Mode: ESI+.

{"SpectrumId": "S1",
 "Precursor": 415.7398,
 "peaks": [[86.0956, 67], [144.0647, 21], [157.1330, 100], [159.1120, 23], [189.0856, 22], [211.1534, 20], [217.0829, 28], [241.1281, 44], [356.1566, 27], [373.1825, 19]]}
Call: Low-mass fragments fit 157.1330 C8H17N2O+, 144.0647 C6H10NO3+, 86.0956 C5H12N+. No formula scored well. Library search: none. Observed at 3.4 min.

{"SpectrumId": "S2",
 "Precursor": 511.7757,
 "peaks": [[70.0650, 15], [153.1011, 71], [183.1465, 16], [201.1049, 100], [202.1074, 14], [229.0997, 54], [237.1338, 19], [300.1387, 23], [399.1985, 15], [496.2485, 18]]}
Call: Low-mass fragments fit 70.0650 C4H8N+. No formula scored well. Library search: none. Observed at 3.5 min.

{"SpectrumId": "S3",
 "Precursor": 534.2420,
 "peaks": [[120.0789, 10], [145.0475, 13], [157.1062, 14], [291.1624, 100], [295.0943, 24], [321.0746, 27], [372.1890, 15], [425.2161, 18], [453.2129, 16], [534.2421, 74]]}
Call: Precursor loses C6H10O5 to 372.1890. No formula scored well. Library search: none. Observed at 3.1 min.

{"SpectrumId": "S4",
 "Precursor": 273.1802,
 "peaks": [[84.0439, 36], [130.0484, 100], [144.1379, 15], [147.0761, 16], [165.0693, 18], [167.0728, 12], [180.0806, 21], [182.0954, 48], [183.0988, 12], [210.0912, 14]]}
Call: Likely N-octanoylglutamine, CCCCCCCC(=O)NC(CCC(N)=O)C(=O)O (C13H24N2O4, [M+H]+). Likely class: Carboxylic acids and derivatives. Confidence 0.72. Observed at 4.5 min.
Peaks:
- 84.0439: C4H6NO+
- 130.0484: C5H8NO3+
- 144.1379: C8H18NO+
- 147.0761: C5H11N2O3+
Ranked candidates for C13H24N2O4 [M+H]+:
- N-octanoylglutamine, CCCCCCCC(=O)NC(CCC(N)=O)C(=O)O 0.72
- not listed 0.28

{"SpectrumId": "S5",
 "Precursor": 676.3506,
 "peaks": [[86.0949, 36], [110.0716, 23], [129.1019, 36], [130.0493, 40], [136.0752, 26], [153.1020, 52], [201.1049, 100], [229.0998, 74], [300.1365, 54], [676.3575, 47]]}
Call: Low-mass fragments fit 153.1020 C8H13N2O+, 136.0752 C8H10NO+, 130.0493 C5H8NO3+, 129.1019 C6H13N2O+, 86.0949 C5H12N+. No formula scored well. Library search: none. Observed at 3.7 min.

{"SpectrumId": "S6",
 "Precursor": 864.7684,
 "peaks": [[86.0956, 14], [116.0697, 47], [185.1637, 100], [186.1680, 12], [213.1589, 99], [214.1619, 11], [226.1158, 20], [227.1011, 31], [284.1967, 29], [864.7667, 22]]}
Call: Low-mass fragments fit 116.0697 C5H10NO2+, 86.0956 C5H12N+. No formula scored well. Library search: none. Observed at 4.0 min.

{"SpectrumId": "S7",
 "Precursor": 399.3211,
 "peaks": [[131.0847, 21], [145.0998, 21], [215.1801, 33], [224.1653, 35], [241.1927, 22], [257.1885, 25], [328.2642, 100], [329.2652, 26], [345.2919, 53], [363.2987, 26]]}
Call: Precursor loses 2 H2O to 363.2987. Low-mass fragments fit 145.0998 C11H13+, 131.0847 C10H11+. No formula scored well. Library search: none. Observed at 4.5 min.

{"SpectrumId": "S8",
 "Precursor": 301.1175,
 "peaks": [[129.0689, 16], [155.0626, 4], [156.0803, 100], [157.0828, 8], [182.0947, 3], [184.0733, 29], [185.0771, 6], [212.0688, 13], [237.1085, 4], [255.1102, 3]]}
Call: Ion C16H17N2O4+, likely [M+H]+ of C16H16N2O4; structure open. Confidence 0.86. Observed at 4.7 min.
Peaks:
- 129.0689: C10H9+
- 156.0803: C11H10N+
- 184.0733: C12H10NO+
- 212.0688: C13H10NO2+ (loss of C3H7NO2)

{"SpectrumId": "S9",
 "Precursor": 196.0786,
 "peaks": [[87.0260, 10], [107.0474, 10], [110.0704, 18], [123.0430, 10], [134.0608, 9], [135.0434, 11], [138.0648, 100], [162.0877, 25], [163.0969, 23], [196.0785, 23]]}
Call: No formula scored well. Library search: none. Observed at 4.6 min.

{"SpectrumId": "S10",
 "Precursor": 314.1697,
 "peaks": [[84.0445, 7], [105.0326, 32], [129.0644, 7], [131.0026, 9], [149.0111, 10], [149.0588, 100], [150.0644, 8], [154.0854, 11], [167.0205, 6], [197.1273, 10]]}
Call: Best ion formula, uncertain: C14H24N3O5+. The call may need more than this one scan. Confidence 0.67. Observed at 2.2 min.
Peaks:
- 84.0445: C4H6NO+
- 105.0326: C7H5O+
- 129.0644: C5H9N2O2+
- 149.0588: C9H9O2+
- 154.0854: C8H12NO2+
- 197.1273: C10H17N2O2+
Ranked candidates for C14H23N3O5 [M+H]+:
- Thr-Pro-Pro, CC(O)C(N)C(=O)N1CCCC1C(=O)N1CCCC1C(=O)O 0.45
- not listed 0.55

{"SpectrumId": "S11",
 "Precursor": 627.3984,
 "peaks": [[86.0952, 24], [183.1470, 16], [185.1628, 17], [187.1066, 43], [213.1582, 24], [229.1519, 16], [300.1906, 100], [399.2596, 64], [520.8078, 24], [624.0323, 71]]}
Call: Low-mass fragments fit 86.0952 C5H12N+. No formula scored well. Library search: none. Observed at 4.3 min.

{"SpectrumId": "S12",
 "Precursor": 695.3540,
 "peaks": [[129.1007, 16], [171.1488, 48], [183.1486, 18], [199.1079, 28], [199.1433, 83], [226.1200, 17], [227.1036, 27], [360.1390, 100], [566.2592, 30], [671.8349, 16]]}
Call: Low-mass fragments fit 171.1488 C9H19N2O+. No formula scored well. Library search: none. Observed at 3.6 min.

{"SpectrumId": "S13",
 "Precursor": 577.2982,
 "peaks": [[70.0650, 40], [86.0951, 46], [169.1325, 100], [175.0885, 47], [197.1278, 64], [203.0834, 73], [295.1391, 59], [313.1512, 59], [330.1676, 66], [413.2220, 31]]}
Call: Low-mass fragments fit 86.0951 C5H12N+, 70.0650 C4H8N+. No formula scored well. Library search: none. Observed at 4.1 min.

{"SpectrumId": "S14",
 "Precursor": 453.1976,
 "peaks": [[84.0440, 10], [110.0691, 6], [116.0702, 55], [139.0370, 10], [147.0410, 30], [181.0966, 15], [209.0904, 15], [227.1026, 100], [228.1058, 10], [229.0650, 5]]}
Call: Best ion formula, uncertain: C20H29N4O8+. Confidence 0.81. Observed at 0.6 min.
Peaks:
- 84.0440: C4H6NO+
- 116.0702: C5H10NO2+
- 147.0410: C7H5N3O+•
- 181.0966: C9H13N2O2+
- 209.0904: C10H13N2O3+
- 227.1026: C10H15N2O4+
- 229.0650: C5H13N2O8+

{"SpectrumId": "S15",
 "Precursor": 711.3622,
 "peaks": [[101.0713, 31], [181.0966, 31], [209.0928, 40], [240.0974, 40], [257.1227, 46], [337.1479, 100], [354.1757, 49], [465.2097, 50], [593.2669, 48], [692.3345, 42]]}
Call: Low-mass fragments fit 101.0713 C4H9N2O+. No formula scored well. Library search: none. Observed at 3.8 min.

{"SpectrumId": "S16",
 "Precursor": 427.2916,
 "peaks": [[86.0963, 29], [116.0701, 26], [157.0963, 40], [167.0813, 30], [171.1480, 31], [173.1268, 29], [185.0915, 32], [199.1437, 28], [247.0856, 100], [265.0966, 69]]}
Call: Ion C21H39N4O5+, likely [M+H]+ of C21H38N4O5; structure open. Confidence 0.75. Observed at 3.7 min.
Peaks:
- 86.0963: C5H12N+
- 116.0701: C5H10NO2+
- 157.0963: C7H13N2O2+
- 167.0813: C8H11N2O2+
- 171.1480: C9H19N2O+
- 173.1268: C8H17N2O2+
- 185.0915: C8H13N2O3+
- 199.1437: C10H19N2O2+

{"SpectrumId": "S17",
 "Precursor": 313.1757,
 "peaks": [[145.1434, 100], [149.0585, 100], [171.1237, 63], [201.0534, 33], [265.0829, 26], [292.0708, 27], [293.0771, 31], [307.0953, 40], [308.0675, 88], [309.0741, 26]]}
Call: Low-mass fragments fit 145.1434 C6H17N4+. No formula scored well. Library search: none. Observed at 3.6 min.

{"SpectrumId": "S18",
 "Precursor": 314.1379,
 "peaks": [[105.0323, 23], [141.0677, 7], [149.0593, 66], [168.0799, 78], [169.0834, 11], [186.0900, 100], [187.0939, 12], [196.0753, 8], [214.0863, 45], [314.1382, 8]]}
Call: Best ion formula, uncertain: C18H20NO4+. Confidence 0.62. Observed at 3.9 min.
Peaks:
- 105.0323: C7H5O+
- 149.0593: C9H9O2+
- 168.0799: C12H10N+
- 186.0900: C12H12NO+
- 196.0753: C13H10NO+
- 214.0863: C13H12NO2+
- 314.1382: C18H20NO4+ precursor

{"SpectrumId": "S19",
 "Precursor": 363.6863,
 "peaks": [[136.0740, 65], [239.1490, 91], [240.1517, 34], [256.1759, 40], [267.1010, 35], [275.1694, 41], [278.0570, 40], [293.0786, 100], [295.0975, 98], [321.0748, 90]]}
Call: No formula scored well. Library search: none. Observed at 3.4 min.

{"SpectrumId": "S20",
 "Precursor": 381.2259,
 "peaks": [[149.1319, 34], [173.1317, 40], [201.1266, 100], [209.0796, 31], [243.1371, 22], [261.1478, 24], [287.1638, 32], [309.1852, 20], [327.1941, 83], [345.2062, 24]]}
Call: Best ion formula, uncertain: C21H33O6+. Confidence 0.53. Observed at 4.7 min.
Peaks:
- 149.1319: C11H17+
- 173.1317: C13H17+
- 201.1266: C14H17O+
- 209.0796: C11H13O4+
- 261.1478: C16H21O3+
- 287.1638: C18H23O3+ (loss of C3H10O3)
- 327.1941: C21H27O3+ (loss of 3 H2O)

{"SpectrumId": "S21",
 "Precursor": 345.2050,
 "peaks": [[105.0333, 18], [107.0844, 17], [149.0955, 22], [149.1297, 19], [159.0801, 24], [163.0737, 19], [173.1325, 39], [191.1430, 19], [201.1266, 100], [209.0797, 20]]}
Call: Ion C21H29O4+, likely [M+H]+ of C21H28O4; structure open. Confidence 0.73. Observed at 4.8 min.
Peaks:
- 105.0333: C7H5O+
- 107.0844: C8H11+
- 149.0955: C10H13O+
- 159.0801: C11H11O+
- 163.0737: C10H11O2+
- 173.1325: C13H17+
- 191.1430: C13H19O+
- 201.1266: C14H17O+
- 209.0797: C11H13O4+
Ranked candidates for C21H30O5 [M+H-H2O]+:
- Isohumulone, CC(C)=CCC(=O)C1(O)C(O)=C(C(=O)CC(C)C)C(=O)C1CC=C(C)C 0.10
- not listed 0.90

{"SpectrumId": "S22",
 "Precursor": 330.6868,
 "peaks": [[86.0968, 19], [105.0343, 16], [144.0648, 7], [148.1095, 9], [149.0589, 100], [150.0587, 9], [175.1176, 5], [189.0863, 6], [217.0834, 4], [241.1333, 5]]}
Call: Low-mass fragments fit 86.0968 C5H12N+. No formula scored well. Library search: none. Observed at 1.5 min.

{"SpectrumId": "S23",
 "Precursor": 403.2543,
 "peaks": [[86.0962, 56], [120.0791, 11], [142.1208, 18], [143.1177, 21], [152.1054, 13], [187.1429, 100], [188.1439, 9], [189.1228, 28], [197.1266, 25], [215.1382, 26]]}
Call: Ion C18H35N4O6+, likely [M+H]+ of C18H34N4O6; structure open. Confidence 0.79. Observed at 3.3 min.
Peaks:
- 86.0962: C5H12N+
- 120.0791: C8H10N+
- 142.1208: C8H16NO+
- 143.1177: C7H15N2O+
- 152.1054: C9H14NO+
- 187.1429: C9H19N2O2+
- 189.1228: C8H17N2O3+
- 197.1266: C10H17N2O2+
- 215.1382: C10H19N2O3+

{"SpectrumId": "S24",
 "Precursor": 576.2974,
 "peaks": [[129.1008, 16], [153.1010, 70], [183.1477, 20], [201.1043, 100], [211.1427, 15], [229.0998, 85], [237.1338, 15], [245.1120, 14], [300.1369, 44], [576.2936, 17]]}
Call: No formula scored well. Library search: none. Observed at 3.4 min.

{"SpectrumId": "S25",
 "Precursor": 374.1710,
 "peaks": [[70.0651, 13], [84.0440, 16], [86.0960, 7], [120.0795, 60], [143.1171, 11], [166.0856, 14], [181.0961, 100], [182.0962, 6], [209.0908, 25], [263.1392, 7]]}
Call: Ion C19H24N3O5+, likely [M+H]+ of C19H23N3O5; structure open. Confidence 0.73. Observed at 3.7 min.
Peaks:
- 70.0651: C4H8N+
- 84.0440: C4H6NO+
- 86.0960: C5H12N+
- 120.0795: C8H10N+
- 143.1171: C7H15N2O+
- 166.0856: C9H12NO2+
- 181.0961: C9H13N2O2+
- 182.0962: C13H12N+
- 209.0908: C10H13N2O3+
Ranked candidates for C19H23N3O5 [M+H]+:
- O=C1CCC(C(=O)N2CCCC2C(=O)NC(Cc2ccccc2)C(=O)O)N1 (in silico) 0.12
- O=C1CCC(C(=O)NC(Cc2ccccc2)C(=O)N2CCCC2C(=O)O)N1 0.05
- not listed 0.83

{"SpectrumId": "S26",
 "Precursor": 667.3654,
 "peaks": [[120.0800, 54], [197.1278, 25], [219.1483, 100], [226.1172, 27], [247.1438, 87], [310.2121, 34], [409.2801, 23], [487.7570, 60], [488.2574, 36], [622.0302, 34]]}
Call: Low-mass fragments fit 120.0800 C8H10N+. No formula scored well. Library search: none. Observed at 3.8 min.

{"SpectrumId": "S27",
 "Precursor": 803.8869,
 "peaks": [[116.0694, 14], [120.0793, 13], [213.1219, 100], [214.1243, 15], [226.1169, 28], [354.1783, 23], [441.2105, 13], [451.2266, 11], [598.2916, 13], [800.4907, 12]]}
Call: Low-mass fragments fit 120.0793 C8H10N+, 116.0694 C5H10NO2+. No formula scored well. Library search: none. Observed at 4.2 min.

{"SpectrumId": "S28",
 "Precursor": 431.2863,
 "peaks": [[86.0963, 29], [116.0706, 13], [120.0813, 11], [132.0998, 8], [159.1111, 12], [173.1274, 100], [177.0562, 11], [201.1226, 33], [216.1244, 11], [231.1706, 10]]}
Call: Ion C20H39N4O6+, likely [M+H]+ of C20H38N4O6; structure open. Confidence 0.88. Observed at 3.9 min.
Peaks:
- 86.0963: C5H12N+
- 116.0706: C5H10NO2+
- 159.1111: C7H15N2O2+
- 173.1274: C8H17N2O2+
- 177.0562: C13H7N+•
- 201.1226: C9H17N2O3+
- 216.1244: C13H16N2O+•
- 231.1706: C14H21N3+•

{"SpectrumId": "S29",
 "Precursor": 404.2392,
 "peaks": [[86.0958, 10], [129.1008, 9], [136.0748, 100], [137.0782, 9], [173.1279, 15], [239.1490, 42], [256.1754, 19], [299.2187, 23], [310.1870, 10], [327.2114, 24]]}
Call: Low-mass fragments fit 86.0958 C5H12N+. No formula scored well. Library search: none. Observed at 3.3 min.

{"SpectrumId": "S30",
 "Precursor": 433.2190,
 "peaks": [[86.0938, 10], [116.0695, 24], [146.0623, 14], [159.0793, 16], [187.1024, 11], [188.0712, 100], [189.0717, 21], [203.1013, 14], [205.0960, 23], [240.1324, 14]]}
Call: Low-mass fragments fit 116.0695 C5H10NO2+. No formula scored well. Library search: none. Observed at 0.9 min.

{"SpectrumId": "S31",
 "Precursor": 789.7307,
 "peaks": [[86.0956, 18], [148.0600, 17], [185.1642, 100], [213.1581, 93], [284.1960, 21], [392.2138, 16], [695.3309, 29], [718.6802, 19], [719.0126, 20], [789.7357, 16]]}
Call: Low-mass fragments fit 86.0956 C5H12N+. No formula scored well. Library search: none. Observed at 4.0 min.

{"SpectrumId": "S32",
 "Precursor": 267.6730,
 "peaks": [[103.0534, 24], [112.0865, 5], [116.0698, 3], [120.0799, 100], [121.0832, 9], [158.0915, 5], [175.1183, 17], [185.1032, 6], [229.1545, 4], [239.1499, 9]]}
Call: No formula scored well. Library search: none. Observed at 3.5 min.

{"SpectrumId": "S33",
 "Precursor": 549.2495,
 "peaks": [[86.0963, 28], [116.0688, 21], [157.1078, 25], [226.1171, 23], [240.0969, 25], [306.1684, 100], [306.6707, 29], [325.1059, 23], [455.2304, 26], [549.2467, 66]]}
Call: Low-mass fragments fit 116.0688 C5H10NO2+, 86.0963 C5H12N+. No formula scored well. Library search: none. Observed at 3.3 min.

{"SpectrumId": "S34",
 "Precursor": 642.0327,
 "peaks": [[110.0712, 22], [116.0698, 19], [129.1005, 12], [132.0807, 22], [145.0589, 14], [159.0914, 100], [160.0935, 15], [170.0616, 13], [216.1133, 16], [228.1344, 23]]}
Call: Low-mass fragments fit 145.0589 C5H9N2O3+, 132.0807 C9H10N+, 116.0698 C5H10NO2+. No formula scored well. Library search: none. Observed at 4.0 min.

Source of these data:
Source given for the study: food metagenome
MS platform: maXis
Extract: ethanol-water
Method: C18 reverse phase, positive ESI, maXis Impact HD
Material: beverage
Dataset: GFOP - Food - Plate1-26;28
MassIVE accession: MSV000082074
